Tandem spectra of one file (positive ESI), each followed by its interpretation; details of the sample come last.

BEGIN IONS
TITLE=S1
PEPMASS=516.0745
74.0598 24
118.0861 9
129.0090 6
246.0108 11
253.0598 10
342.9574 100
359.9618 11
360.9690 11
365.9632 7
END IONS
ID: By mass alone: 118.0861 C5H12NO2+, 74.0598 C3H8NO+. No confident formula. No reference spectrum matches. Observed at 7.0 min.

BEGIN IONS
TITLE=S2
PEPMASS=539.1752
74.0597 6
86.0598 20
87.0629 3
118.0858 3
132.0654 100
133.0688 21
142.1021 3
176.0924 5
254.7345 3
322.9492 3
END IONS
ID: By mass alone: 132.0654 C5H10NO3+, 86.0598 C4H8NO+, 74.0597 C3H8NO+. No confident formula. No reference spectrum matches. Observed at 7.0 min.

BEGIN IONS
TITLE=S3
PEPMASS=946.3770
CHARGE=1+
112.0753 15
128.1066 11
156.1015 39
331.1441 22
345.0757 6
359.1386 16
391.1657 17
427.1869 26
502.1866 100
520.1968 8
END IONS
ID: By mass alone: 156.1015 C8H14NO2+, 128.1066 C7H14NO+, 112.0753 C6H10NO+. No confident formula. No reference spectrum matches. Observed at 7.0 min.

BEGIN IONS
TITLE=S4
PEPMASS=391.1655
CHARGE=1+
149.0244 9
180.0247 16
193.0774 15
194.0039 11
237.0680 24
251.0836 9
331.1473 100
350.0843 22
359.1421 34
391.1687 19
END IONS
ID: Best ion formula, uncertain: C23H23N2O4+. This scan alone may not settle the call. Observed at 7.0 min.

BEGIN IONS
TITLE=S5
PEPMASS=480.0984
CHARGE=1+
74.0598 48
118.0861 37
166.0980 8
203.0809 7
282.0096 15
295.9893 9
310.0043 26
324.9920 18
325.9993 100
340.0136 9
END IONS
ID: By mass alone: 118.0861 C5H12NO2+, 74.0598 C3H8NO+. No confident formula. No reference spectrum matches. Observed at 7.0 min.

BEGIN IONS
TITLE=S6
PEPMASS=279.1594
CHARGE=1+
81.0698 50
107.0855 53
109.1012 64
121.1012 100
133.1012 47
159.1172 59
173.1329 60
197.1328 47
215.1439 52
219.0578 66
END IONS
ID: C16H23O4+; most likely C16H22O4 as [M+H]+. No structure assigned. Observed at 7.0 min.
Peak assignments: 215.1439 = C15H19O+; 197.1328 = C15H17+; 173.1329 = C13H17+; 159.1172 = C12H15+; 133.1012 = C10H13+; 121.1012 = C9H13+; 109.1012 = C8H13+; 107.0855 = C8H11+; 81.0698 = C6H9+
Candidates for C16H22O4 [M+H]+, with the chance of each: CC1(CO)CCCC2(C)C1CC(=O)CC21C=CC(=O)O1 (in silico) 0.13; C=C1CCC2C(OC(=O)C2(O)CO)C2C(=C)C(C)CC12 0.09; 7-oxobrefeldin A, CC1CCCC=CC2CC(=O)CC2C(O)C=CC(=O)O1 0.07; not listed 0.71

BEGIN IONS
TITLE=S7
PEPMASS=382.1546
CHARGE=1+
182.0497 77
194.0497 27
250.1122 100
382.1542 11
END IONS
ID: Likely CSc1nc(NCC=C(C)C)c2ncn(C3OC(CO)C(O)C3O)c2n1 (C16H23N5O4S, [M+H]+). Class: Purine nucleosides. Observed at 7.0 min.
Peak assignments: 382.1542 = C16H24N5O4S+ precursor; 250.1122 = C11H16N5S+ (piece *n1cnc2c(NCC=C(C)C)nc(SC)nc21); 194.0497 = C7H8N5S+; 182.0497 = C6H8N5S+
Candidates for C16H23N5O4S [M+H]+, with the chance of each: CSc1nc(NCC=C(C)C)c2ncn(C3OC(CO)C(O)C3O)c2n1 0.78; not listed 0.22

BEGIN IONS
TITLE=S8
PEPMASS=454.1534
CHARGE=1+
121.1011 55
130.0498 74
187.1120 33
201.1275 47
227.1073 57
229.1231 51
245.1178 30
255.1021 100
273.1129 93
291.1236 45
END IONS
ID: Best ion formula, uncertain: C21H28NO8S+. Observed at 7.0 min.
Peak assignments: 291.1236 = C16H19O5+; 273.1129 = C16H17O4+; 255.1021 = C16H15O3+; 245.1178 = C15H17O3+; 229.1231 = C15H17O2+; 227.1073 = C15H15O2+; 201.1275 = C14H17O+; 187.1120 = C13H15O+; 130.0498 = C5H8NO3+; 121.1011 = C9H13+

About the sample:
Organism or sample type: Amycolatopsis japonicum
Instrument: Orbitrap ID-X
Preparation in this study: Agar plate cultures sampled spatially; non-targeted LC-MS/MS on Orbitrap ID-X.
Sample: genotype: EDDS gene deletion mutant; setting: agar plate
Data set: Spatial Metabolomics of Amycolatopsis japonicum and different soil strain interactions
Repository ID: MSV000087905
